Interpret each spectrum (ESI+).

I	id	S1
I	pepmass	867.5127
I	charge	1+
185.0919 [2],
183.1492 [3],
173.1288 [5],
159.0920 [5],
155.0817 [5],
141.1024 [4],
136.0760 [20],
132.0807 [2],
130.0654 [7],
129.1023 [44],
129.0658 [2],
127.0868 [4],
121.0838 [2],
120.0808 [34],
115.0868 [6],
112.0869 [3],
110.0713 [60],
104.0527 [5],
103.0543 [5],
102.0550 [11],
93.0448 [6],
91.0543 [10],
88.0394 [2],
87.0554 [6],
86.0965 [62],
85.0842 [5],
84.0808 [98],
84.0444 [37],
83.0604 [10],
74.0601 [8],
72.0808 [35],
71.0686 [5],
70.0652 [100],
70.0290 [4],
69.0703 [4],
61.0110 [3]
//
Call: Small ions: 159.0920 C10H11N2+, 136.0760 C8H10NO+, 130.0654 C9H8N+, 129.1023 C6H13N2O+, 120.0808 C8H10N+, 115.0868 C5H11N2O+, 110.0713 C5H8N3+, 102.0550 C4H8NO2+, 93.0448 C5H5N2+, 91.0543 C7H7+, 87.0554 C3H7N2O+, 86.0965 C5H12N+, 84.0808 C5H10N+, 84.0444 C4H6NO+, 83.0604 C4H7N2+, 74.0601 C3H8NO+, 72.0808 C4H10N+, 70.0652 C4H8N+. No confident formula. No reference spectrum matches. RT 372 s.

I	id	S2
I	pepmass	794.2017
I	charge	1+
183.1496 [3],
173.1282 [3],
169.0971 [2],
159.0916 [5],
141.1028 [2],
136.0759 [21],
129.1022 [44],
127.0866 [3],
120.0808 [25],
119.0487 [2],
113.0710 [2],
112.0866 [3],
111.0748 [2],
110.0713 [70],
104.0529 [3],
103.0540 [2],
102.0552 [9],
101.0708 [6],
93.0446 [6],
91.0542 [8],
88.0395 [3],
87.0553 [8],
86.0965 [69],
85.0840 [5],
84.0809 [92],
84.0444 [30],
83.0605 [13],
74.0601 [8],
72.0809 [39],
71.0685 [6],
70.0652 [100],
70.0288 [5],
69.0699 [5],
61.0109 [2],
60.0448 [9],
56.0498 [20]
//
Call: Small ions: 159.0916 C10H11N2+, 136.0759 C8H10NO+, 129.1022 C6H13N2O+, 120.0808 C8H10N+, 110.0713 C5H8N3+, 102.0552 C4H8NO2+, 101.0708 C4H9N2O+, 93.0446 C5H5N2+, 91.0542 C7H7+, 87.0553 C3H7N2O+, 86.0965 C5H12N+, 84.0809 C5H10N+, 84.0444 C4H6NO+, 83.0605 C4H7N2+, 74.0601 C3H8NO+, 72.0809 C4H10N+, 70.0652 C4H8N+, 69.0699 C5H9+, 60.0448 C2H6NO+, 56.0498 C3H6N+. No confident formula. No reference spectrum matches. RT 373 s.

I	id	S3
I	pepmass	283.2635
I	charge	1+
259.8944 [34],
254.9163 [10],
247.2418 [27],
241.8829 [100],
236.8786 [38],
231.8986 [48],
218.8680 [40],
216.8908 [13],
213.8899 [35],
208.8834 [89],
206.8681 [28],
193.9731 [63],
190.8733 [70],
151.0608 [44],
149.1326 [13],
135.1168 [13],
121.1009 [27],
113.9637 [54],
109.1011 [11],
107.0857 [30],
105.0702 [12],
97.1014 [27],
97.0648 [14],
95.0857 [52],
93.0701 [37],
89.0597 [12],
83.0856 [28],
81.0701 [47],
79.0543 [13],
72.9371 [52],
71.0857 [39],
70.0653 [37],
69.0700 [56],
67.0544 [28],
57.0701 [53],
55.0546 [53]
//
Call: Mass differences fit 2 H2O to 247.2418. Small ions: 109.1011 C8H13+, 97.1014 C7H13+, 97.0648 C6H9O+, 95.0857 C7H11+, 89.0597 C4H9O2+, 83.0856 C6H11+, 81.0701 C6H9+, 79.0543 C6H7+, 71.0857 C5H11+, 70.0653 C4H8N+, 69.0700 C5H9+, 67.0544 C5H7+, 57.0701 C4H9+, 55.0546 C4H7+. No confident formula. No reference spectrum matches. RT 376 s.

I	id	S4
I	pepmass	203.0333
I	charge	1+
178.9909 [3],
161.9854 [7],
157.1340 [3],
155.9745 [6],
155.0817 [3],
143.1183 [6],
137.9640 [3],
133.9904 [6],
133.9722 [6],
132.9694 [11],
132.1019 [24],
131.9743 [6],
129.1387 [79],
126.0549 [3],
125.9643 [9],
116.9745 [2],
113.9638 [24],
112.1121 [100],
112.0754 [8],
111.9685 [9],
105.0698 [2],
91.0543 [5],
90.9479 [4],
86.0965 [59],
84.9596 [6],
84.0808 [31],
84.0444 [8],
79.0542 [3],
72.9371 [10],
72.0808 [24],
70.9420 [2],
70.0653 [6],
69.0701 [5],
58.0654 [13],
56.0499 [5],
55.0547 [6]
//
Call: Small ions: 84.0444 C4H6NO+, 70.0653 C4H8N+, 58.0654 C3H8N+, 56.0499 C3H6N+. No confident formula. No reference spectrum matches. RT 377 s.

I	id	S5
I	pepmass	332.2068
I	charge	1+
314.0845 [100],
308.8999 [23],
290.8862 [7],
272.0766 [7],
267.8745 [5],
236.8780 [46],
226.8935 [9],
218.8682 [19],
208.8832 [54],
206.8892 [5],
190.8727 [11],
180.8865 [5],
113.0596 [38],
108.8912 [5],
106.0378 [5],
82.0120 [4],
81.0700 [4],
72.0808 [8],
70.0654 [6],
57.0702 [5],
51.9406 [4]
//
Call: Small ions: 113.0596 C6H9O2+, 72.0808 C4H10N+, 70.0654 C4H8N+. No confident formula. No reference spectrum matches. RT 381 s.

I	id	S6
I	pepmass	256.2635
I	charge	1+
256.2635 [100] "C16H34NO+ precursor",
233.0106 [2],
232.9301 [1],
215.0170 [1],
214.9241 [2],
211.1433 [2],
167.0337 [1],
158.9274 [1],
121.1009 [1] "C9H13+",
121.0284 [5],
120.0807 [1],
113.9638 [2],
102.0915 [8] "C5H12NO+",
95.0854 [3] "C7H11+",
93.0699 [1] "C7H9+",
88.0758 [15] "C4H10NO+",
86.0965 [2] "C5H12N+",
86.0602 [1] "C4H8NO+",
85.1012 [1] "C6H13+",
84.9596 [5],
84.0811 [1] "C5H10N+",
84.0446 [1],
83.0854 [1] "C6H11+",
81.0700 [1] "C6H9+",
74.0601 [5] "C3H8NO+",
72.9371 [4],
72.0808 [2] "C4H10N+",
71.0854 [5] "C5H11+",
71.0492 [1] "C4H7O+",
70.0651 [4] "C4H8N+",
69.0700 [5] "C5H9+",
67.0544 [2] "C5H7+",
60.0447 [1] "C2H6NO+",
57.0702 [12] "C4H9+",
55.0545 [4] "C4H7+",
53.0026 [1]
//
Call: [M+H]+ of C16H33NO; a weak lead is Palmitamide, CCCCCCCCCCCCCCCC(N)=O or something close to it. Class: Fatty Acyls. RT 382 s.
Chance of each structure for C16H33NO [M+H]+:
  0.36 Palmitamide, CCCCCCCCCCCCCCCC(N)=O
  0.64 not listed

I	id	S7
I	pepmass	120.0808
120.0808 [100] "C8H10N+ precursor",
118.0650 [1],
113.9638 [2],
103.0542 [50] "C8H7+ (loss of NH3)",
102.0912 [2],
102.0550 [15],
97.0075 [1],
95.0495 [1],
93.0699 [10] "C7H9+ (loss of HCN)",
92.0494 [2],
91.0542 [5] "C7H7+ (loss of CH3N)",
84.0444 [3],
78.9970 [1],
78.9305 [1],
74.0601 [55],
72.0808 [2],
65.0387 [1],
60.0446 [6],
58.0654 [1],
57.0338 [2],
56.0498 [34] "C3H6N+ (loss of C5H4)",
53.0389 [1]
//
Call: The ion is C8H10N+. RT 384 s.

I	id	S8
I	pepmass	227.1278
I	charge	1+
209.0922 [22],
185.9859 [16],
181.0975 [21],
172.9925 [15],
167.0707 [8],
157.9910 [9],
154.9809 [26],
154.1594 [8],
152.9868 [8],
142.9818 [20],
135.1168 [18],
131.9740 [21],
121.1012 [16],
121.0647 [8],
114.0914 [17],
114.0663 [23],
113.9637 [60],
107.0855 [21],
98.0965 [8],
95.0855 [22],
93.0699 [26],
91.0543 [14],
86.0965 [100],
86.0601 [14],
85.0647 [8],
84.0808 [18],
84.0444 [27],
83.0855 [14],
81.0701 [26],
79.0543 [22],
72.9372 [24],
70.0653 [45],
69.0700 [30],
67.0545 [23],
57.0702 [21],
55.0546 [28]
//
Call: Mass differences fit C5H8O4 to 95.0855, C6H10O4 to 81.0701. Small ions: 167.0707 C9H11O3+, 135.1168 C10H15+, 121.1012 C9H13+, 121.0647 C8H9O+, 107.0855 C8H11+, 98.0965 C6H12N+, 95.0855 C7H11+, 93.0699 C7H9+, 91.0543 C7H7+, 86.0965 C5H12N+, 85.0647 C5H9O+, 84.0808 C5H10N+, 83.0855 C6H11+, 81.0701 C6H9+, 79.0543 C6H7+, 70.0653 C4H8N+, 69.0700 C5H9+, 67.0545 C5H7+, 57.0702 C4H9+, 55.0546 C4H7+. No confident formula. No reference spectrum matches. RT 390 s.

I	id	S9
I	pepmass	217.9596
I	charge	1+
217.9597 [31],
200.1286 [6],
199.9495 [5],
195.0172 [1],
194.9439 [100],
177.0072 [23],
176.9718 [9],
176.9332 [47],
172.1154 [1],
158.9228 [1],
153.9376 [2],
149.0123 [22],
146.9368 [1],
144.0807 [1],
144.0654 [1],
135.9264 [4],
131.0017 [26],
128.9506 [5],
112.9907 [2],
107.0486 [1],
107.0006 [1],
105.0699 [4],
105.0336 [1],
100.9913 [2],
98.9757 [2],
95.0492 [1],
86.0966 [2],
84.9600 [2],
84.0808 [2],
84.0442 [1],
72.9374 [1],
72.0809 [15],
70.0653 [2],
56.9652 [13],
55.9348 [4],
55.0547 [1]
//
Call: Probably not a sample metabolite as such: salt cluster ion, C4H7NO3NaK2+. RT 393 s.

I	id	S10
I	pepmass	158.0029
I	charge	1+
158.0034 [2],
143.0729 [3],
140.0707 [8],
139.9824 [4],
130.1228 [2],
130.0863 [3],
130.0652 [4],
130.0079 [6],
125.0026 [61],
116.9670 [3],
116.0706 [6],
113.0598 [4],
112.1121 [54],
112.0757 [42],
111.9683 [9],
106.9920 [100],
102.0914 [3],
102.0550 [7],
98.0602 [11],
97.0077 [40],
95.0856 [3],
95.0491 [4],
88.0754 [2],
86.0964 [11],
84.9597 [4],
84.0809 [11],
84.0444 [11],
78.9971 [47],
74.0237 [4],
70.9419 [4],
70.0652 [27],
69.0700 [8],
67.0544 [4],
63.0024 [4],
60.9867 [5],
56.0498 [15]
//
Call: No confident formula. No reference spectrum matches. RT 398 s.

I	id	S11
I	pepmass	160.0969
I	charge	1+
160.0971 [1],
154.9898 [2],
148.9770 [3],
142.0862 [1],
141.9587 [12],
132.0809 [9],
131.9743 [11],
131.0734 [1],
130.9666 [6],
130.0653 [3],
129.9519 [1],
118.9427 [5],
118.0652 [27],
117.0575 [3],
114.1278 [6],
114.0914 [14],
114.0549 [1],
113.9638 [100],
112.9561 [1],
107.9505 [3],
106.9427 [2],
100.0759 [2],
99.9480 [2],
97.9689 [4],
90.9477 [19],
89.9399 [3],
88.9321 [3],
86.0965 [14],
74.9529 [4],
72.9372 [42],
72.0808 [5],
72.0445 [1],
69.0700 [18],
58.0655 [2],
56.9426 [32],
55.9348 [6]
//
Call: Likely formula C7H13NO3 ([M+H]+, ion C7H14NO3+). Much of the strong signal is not assigned to this ion. RT 399 s.

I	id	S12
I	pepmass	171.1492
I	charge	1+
171.1492 [100] "C9H19N2O+ precursor",
148.0185 [7],
147.9687 [7],
147.9458 [5],
143.1179 [9] "C7H15N2O+ (loss of C2H4)",
142.9819 [11],
141.9703 [6],
130.0500 [16],
130.0081 [14],
129.9346 [10],
126.0914 [13] "C7H12NO+ (loss of C2H7N)",
126.0550 [5],
125.0960 [5] "C8H13O+ (loss of CH6N2)",
120.0238 [6],
116.9662 [12],
107.0855 [6] "C8H11+ (loss of CH8N2O)",
100.0757 [6] "C5H10NO+ (loss of C4H9N)",
98.0965 [12] "C6H12N+ (loss of C3H7NO)",
97.1012 [5] "C7H13+ (loss of C2H6N2O)",
97.0649 [5] "C6H9O+ (loss of C3H10N2)",
97.0077 [10],
89.0710 [82] "C3H9N2O+ (loss of C6H10)",
88.9526 [17],
88.9080 [8],
86.0965 [30] "C5H12N+ (loss of C4H7NO)",
86.0600 [6] "C4H8NO+ (loss of C5H11N)",
84.0445 [29] "C4H6NO+ (loss of C5H13N)",
83.0856 [28] "C6H11+ (loss of C3H8N2O)",
80.9451 [6],
78.9972 [8],
72.0808 [27] "C4H10N+ (loss of C5H9NO)",
72.0445 [97] "C3H6NO+ (loss of C6H13N)",
70.0651 [5] "C4H8N+",
69.0700 [12] "C5H9+",
67.0544 [5] "C5H7+",
55.0546 [31] "C4H7+"
//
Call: Likely formula C9H18N2O ([M+H]+, ion C9H19N2O+). RT 399 s.
Chance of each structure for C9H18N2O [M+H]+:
  0.17 3-Cyclohexyl-1,1-dimethylurea, CN(C)C(=O)NC1CCCCC1
  0.83 not listed

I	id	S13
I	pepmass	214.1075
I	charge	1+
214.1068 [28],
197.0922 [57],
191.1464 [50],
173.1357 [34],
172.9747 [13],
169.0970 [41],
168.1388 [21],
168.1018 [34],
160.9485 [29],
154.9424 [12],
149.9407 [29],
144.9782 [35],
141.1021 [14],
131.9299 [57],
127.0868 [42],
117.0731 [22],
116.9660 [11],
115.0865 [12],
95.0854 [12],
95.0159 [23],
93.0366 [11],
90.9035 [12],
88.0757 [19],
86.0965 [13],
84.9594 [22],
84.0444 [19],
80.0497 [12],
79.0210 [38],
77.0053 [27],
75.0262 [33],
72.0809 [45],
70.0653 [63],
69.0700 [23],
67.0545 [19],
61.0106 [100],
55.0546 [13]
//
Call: Ion formula probably C10H16NO4+. This scan alone may not settle the call. Much of the strong signal is not assigned to this ion. RT 412 s.

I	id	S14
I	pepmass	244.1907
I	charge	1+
226.1800 [85] "C13H24NO2+ (loss of H2O)",
213.9328 [26],
203.8828 [10],
198.1311 [8],
180.1750 [7] "C12H22N+ (loss of CH2O2 + H2O)",
163.1483 [7] "C12H19+ (loss of CH7NO3)",
130.0648 [5],
114.0917 [7] "C6H12NO+",
112.0505 [100],
95.0855 [11] "C7H11+",
93.0696 [8] "C7H9+",
86.0964 [57] "C5H12N+",
84.0807 [8] "C5H10N+",
84.0445 [5] "C4H6NO+",
83.0856 [11] "C6H11+",
81.0699 [24] "C6H9+",
73.9004 [5],
72.0810 [28] "C4H10N+",
71.0855 [7] "C5H11+",
70.0652 [6] "C4H8N+",
69.0701 [10] "C5H9+",
57.0703 [24] "C4H9+",
55.9348 [6],
55.0547 [10] "C4H7+",
54.9955 [5]
//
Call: Likely formula C13H25NO3 ([M+H]+, ion C13H26NO3+). RT 418 s.

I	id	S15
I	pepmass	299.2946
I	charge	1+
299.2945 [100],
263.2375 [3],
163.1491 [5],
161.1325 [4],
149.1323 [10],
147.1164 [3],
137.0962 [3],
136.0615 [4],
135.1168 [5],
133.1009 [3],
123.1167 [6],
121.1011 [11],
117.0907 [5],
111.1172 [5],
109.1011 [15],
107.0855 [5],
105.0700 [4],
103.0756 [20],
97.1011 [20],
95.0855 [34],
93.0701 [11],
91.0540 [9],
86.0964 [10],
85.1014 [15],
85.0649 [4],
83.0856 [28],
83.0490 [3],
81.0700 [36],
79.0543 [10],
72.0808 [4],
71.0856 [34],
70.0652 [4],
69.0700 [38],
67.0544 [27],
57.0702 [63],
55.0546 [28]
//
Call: Small ions: 117.0907 C6H13O2+, 111.1172 C8H15+, 103.0756 C5H11O2+, 97.1011 C7H13+, 95.0855 C7H11+, 93.0701 C7H9+, 91.0540 C7H7+, 86.0964 C5H12N+, 85.1014 C6H13+, 85.0649 C5H9O+, 83.0856 C6H11+, 81.0700 C6H9+, 79.0543 C6H7+, 72.0808 C4H10N+, 71.0856 C5H11+, 70.0652 C4H8N+, 69.0700 C5H9+, 67.0544 C5H7+, 57.0702 C4H9+, 55.0546 C4H7+. No confident formula. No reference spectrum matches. RT 422 s.

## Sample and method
Sample origin: Mus musculus
Instrument: Q Exactive
Setting: jejunum
Distance from anus: 25 cm
Health: Chagas disease
Treatment: Trypanosoma cruzi infection
Time: 89 days post infection
Method: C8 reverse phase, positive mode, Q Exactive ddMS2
Material: small intestine tissue
Dataset: Mice GIMap Small-Intestine Positive
